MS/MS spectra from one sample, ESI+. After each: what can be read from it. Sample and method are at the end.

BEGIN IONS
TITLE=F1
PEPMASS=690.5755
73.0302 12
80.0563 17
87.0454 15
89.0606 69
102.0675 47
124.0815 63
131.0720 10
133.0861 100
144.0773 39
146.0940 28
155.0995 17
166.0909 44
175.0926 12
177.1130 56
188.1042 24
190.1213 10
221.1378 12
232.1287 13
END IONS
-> By mass alone: 144.0773 C5H10N3O2+, 89.0606 C4H9O2+. No confident formula. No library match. tR 4.9 min.

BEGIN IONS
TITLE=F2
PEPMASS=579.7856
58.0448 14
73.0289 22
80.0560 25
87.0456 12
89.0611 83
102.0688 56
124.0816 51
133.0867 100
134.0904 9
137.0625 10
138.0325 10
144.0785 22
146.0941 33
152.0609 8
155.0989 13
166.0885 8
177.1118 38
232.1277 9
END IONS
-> By mass alone: 133.0867 C6H13O3+, 73.0289 C3H5O2+. No confident formula. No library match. tR 4.9 min.

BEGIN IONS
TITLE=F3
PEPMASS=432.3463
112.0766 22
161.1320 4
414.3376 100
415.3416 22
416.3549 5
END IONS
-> Tentatively CC1CNC2C(C)C3C(CC4C5CCC6CC(O)CCC6(C)C5CCC43C)OC2(O)C1 or a related isomer (C27H45NO3, [M+H]+). (p = 0.51). tR 4.5 min.
Fragment ions: 414.3376 C27H44NO2+ loss of H2O | 112.0766 C6H10NO+
Chance of each structure for C27H45NO3 [M+H]+: CC1CNC2C(C)C3C(CC4C5CCC6CC(O)CCC6(C)C5CCC43C)OC2(O)C1 0.35 | CC1CNC2(CC1O)OC1CC3C4CCC5CC(O)CCC5(C)C4CCC3(C)C1C2C 0.06 | Peimine, CC1CCC2N(C1)CC1C3CC4C(CC(O)C5CC(O)CCC54C)C3CCC1C2(C)O 0.03 | other 0.56

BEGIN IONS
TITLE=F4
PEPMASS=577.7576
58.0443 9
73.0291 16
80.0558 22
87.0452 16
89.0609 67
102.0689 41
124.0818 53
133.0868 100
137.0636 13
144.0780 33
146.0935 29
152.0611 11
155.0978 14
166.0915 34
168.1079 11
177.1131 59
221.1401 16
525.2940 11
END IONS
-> By mass alone: 133.0868 C6H13O3+, 89.0609 C4H9O2+, 73.0291 C3H5O2+. No confident formula. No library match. tR 4.9 min.

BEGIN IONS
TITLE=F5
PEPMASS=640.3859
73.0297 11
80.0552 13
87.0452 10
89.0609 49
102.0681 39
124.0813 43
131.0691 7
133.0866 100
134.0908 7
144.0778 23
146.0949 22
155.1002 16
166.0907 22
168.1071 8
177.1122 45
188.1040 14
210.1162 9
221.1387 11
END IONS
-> By mass alone: 133.0866 C6H13O3+, 89.0609 C4H9O2+, 87.0452 C4H7O2+. No confident formula. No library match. tR 4.7 min.

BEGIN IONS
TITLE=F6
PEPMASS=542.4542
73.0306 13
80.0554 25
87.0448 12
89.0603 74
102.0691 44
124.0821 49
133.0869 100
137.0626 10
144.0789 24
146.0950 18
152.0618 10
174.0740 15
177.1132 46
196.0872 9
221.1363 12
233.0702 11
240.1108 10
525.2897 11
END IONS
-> By mass alone: 133.0869 C6H13O3+, 89.0603 C4H9O2+, 87.0448 C4H7O2+. No confident formula. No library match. tR 4.8 min.

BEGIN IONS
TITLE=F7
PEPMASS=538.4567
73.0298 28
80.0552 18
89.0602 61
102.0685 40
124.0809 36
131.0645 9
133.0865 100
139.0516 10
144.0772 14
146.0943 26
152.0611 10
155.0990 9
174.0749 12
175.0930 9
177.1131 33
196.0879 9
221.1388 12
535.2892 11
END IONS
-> By mass alone: 144.0772 C5H10N3O2+, 133.0865 C6H13O3+, 89.0602 C4H9O2+. No confident formula. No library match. tR 4.8 min.

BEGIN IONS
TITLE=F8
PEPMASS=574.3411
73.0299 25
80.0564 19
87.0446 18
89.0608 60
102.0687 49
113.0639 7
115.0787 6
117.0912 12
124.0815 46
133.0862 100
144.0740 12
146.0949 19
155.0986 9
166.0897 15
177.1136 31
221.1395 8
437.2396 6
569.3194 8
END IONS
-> By mass alone: 89.0608 C4H9O2+, 87.0446 C4H7O2+. No confident formula. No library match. tR 4.7 min.

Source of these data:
Organism or sample type: Homo sapiens
Mass spectrometer: impact
Clinical group: inflammatory bowel disease
Material: intestinal biopsy
MassIVE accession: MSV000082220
